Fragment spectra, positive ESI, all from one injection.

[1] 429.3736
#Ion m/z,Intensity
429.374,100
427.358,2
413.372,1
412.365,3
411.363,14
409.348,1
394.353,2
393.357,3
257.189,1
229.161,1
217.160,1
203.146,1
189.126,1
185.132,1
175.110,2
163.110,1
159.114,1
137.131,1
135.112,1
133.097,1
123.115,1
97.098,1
Ion C29H49O2+, likely [M+H]+ of C29H48O2; structure open. (p = 0.77). Retention time: 365 s.
Ranked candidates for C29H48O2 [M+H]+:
  CCC(CCC(C)C1CCC2C3C(=O)C=C4CC(O)CCC4(C)C3CCC12C)C(C)C, p=12%
  CCC(CCC(C)C1CCC2C3C(C=O)=C4CC(O)CCC4(C)C3CCC12C)C(C)C, p=8%
  Stigmastane-3,6-dione, CCC(CCC(C)C1CCC2C3CC(=O)C4CC(=O)CCC4(C)C3CCC12C)C(C)C, p=4%
  something else, p=76%
Peak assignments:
  m/z 137.131 C10H17+
  m/z 159.114 C12H15+
  m/z 163.110 C11H15O+
  m/z 175.110 C12H15O+
  m/z 185.132 C14H17+
  m/z 189.126 C13H17O+
  m/z 257.189 C18H25O+
  m/z 411.363 C29H47O+
  m/z 429.374 C29H49O2+ precursor

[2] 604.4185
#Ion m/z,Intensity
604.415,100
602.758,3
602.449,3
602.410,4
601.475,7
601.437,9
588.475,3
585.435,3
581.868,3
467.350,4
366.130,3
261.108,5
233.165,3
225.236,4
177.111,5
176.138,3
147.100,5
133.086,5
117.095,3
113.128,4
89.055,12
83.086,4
Low-mass fragments fit 83.086 C6H11+. Formula: undetermined. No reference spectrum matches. Retention time: 371 s.

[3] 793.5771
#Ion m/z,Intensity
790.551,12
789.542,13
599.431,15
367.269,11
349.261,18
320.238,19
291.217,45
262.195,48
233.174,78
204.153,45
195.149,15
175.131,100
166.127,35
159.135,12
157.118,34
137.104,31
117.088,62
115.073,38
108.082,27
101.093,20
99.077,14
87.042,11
Ion formula probably C44H83NaO8P+. Another ion of the same compound would help confirm this. Retention time: 379 s.

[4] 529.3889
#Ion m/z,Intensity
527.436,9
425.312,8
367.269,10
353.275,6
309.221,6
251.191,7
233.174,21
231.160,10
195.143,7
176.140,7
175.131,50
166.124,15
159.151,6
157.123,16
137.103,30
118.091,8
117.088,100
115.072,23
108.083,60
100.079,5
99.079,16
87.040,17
Ion formula probably C33H53O5+. Another ion of the same compound would help confirm this. Some main peaks are unassigned, so the spectrum may be mixed. Retention time: 381 s.

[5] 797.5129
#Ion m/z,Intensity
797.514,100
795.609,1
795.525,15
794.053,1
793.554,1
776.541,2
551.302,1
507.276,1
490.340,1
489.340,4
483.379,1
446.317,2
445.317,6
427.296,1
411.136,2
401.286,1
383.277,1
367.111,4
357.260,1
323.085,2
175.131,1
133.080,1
Ion formula probably C45H75NaO8P+. Another ion of the same compound would help confirm this. Retention time: 353 s.

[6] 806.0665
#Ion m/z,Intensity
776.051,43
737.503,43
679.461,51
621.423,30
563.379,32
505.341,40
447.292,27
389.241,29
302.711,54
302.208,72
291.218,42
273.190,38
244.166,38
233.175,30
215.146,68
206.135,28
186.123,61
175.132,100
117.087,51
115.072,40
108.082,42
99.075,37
Mass differences fit CH2O to 776.051. Low-mass fragments fit 108.082 C7H10N+. Formula: undetermined. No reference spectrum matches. Retention time: 376 s.

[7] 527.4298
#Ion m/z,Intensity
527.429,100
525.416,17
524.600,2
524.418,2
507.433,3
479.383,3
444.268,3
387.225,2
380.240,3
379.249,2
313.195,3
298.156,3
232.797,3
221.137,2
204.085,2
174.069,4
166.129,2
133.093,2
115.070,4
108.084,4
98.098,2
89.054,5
Ion formula probably C29H60NaO6+. Another ion of the same compound would help confirm this. Retention time: 378 s.

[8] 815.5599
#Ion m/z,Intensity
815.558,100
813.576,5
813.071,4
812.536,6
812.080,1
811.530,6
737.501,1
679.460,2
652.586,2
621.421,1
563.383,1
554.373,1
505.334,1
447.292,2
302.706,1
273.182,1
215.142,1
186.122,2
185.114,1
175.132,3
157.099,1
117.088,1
Ion formula probably C46H81NaO8P+. Another ion of the same compound would help confirm this. Retention time: 381 s.

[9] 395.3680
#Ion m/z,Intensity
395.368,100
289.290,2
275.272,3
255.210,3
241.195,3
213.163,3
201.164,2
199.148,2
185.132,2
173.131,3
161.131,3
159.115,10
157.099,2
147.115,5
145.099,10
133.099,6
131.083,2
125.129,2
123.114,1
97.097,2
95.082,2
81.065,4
Ion formula probably C29H47+. Class: Steroids and steroid derivatives. (p = 0.88). Retention time: 360 s.
Ranked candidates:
  Ikshusterol, CCC(CCC(C)C1CCC2C3C(O)C=C4CC(O)CCC4(C)C3CCC12C)C(C)C as [M+H-2H2O]+, p=19%
  Stigmast-4-ene-3,6-diol, CCC(CCC(C)C1CCC2C3CC(O)C4=CC(O)CCC4(C)C3CCC12C)C(C)C as [M+H-2H2O]+, p=4%
  CCC(CCC(C)C1CCC2C3C=CC4=CC=CCC4(C)C3CCC12C)C(C)C as [M+H]+, p=4%
  something else, p=73%
Peak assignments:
  m/z 131.083 C10H11+
  m/z 145.099 C11H13+
  m/z 147.115 C11H15+
  m/z 157.099 C12H13+
  m/z 159.115 C12H15+
  m/z 161.131 C12H17+
  m/z 173.131 C13H17+
  m/z 185.132 C14H17+
  m/z 199.148 C15H19+
  m/z 201.164 C15H21+
  m/z 213.163 C16H21+
  m/z 241.195 C18H25+
  m/z 255.210 C19H27+
  m/z 275.272 C20H35+
  m/z 289.290 C21H37+
  m/z 395.368 C29H47+ precursor

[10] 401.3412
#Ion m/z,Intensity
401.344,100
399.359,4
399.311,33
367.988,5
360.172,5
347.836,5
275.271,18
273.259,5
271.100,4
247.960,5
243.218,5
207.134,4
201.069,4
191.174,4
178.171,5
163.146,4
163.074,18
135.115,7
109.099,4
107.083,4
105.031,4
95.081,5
Ion formula probably C27H45O2+. This scan alone may not settle the call. Retention time: 363 s.

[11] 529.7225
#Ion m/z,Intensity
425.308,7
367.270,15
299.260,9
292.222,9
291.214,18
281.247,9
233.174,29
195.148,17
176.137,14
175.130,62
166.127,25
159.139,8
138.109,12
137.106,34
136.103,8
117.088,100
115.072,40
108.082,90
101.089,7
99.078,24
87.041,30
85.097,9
Low-mass fragments fit 108.082 C7H10N+. Formula: undetermined. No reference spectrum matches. Retention time: 383 s.

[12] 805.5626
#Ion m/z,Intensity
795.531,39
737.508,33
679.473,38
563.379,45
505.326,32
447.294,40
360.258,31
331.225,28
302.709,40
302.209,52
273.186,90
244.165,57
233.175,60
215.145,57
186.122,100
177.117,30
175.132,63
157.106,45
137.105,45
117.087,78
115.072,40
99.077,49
A weak lead: PC 38:7, C46H78NO8P, [M+H]+. The selected precursor is its M+1 isotope peak. (p = 0.54). Retention time: 374 s.

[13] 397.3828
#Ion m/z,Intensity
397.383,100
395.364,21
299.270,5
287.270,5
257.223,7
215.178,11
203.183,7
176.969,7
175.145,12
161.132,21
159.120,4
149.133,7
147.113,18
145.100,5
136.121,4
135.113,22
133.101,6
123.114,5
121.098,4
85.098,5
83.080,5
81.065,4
Ion formula probably C29H49+. Retention time: 358 s.

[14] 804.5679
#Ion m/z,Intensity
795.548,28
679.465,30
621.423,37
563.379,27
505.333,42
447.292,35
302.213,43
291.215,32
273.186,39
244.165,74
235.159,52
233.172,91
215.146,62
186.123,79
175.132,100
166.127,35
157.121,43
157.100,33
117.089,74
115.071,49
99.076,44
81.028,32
Ion formula probably C45H79N3O7P+. Another ion of the same compound would help confirm this. (p = 0.54). Retention time: 378 s.
Peak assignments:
  m/z 157.100 C12H13+
  m/z 157.121 C9H17O2+
  m/z 175.132 C9H19O3+
  m/z 186.123 C8H16N3O2+
  m/z 233.172 C12H25O4+
  m/z 244.165 C11H22N3O3+
  m/z 273.186 C18H25O2+
  m/z 302.213 C19H28NO2+
  m/z 505.333 C25H50N2O6P+
  m/z 621.423 C36H62O6P+
  m/z 679.465 C39H68O7P+

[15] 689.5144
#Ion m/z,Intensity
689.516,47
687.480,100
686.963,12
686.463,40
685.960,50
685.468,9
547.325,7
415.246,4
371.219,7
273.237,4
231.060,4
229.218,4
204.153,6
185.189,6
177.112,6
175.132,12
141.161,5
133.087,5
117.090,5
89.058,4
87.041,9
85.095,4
Ion formula probably C36H74NaO10+. Another ion of the same compound would help confirm this. Some main peaks are unassigned, so the spectrum may be mixed. Retention time: 362 s.

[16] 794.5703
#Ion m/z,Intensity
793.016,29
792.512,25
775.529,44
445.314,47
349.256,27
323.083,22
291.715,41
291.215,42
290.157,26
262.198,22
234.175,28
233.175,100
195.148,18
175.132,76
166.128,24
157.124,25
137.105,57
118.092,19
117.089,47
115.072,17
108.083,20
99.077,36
Ion formula probably C43H82NNaO8P+. Another ion of the same compound would help confirm this. Retention time: 373 s.

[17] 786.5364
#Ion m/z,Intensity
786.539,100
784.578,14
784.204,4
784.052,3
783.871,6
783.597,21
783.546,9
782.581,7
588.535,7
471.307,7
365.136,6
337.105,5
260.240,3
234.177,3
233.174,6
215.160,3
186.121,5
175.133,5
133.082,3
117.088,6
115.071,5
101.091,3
Formula: undetermined. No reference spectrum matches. Retention time: 370 s.

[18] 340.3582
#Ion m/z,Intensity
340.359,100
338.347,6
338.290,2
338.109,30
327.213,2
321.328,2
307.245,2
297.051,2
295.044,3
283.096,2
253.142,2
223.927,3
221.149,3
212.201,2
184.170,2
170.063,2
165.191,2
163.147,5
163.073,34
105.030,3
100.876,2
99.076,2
Ion formula probably C22H46NO+. This scan alone may not settle the call. Retention time: 380 s.

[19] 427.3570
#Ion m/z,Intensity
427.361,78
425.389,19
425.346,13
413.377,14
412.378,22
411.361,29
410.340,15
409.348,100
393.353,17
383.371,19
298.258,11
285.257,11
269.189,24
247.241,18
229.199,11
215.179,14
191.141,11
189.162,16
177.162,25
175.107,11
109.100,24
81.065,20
Ranked ion formulas (unconfirmed): C29H47O2+, score 0.91. Assuming C29H47O2+: assigned ions: 409.348 C29H45O+, 285.257 C21H33+, 269.189 C19H25O+, 247.241 C18H31+, 215.179 C16H23+, 191.141 C13H19O+, 189.162 C14H21+, 177.162 C13H21+, 109.100 C8H13+. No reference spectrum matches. Retention time: 374 s.

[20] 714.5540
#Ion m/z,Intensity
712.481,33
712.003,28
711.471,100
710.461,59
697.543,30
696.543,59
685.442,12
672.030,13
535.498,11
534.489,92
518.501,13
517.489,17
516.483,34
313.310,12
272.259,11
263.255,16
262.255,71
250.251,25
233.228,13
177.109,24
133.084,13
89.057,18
Ion formula probably C40H76NO9+. Class: Sphingolipids. (p = 0.75). Retention time: 366 s.
Peak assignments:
  m/z 250.251 C17H32N+
  m/z 262.255 C18H32N+
  m/z 272.259 C16H34NO2+
  m/z 313.310 C20H41O2+
  m/z 534.489 C34H64NO3+
  m/z 696.543 C40H74NO8+

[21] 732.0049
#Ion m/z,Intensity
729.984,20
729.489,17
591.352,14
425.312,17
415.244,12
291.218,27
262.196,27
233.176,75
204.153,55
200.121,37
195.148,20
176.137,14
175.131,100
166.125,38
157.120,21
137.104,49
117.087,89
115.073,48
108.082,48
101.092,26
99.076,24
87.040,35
Low-mass fragments fit 108.082 C7H10N+. Formula: undetermined. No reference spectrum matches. Retention time: 368 s.

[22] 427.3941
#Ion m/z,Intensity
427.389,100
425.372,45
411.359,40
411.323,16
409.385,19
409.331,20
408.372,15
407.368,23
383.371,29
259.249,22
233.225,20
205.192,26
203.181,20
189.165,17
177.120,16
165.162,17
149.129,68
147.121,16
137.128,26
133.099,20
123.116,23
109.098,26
Ion formula probably C30H51O+. Retention time: 372 s.

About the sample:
Sample origin: Homo sapiens
Mass spectrometer: maXis
Material: skin
Clinical group: healthy
Dataset: DrugMetabolism
Tags: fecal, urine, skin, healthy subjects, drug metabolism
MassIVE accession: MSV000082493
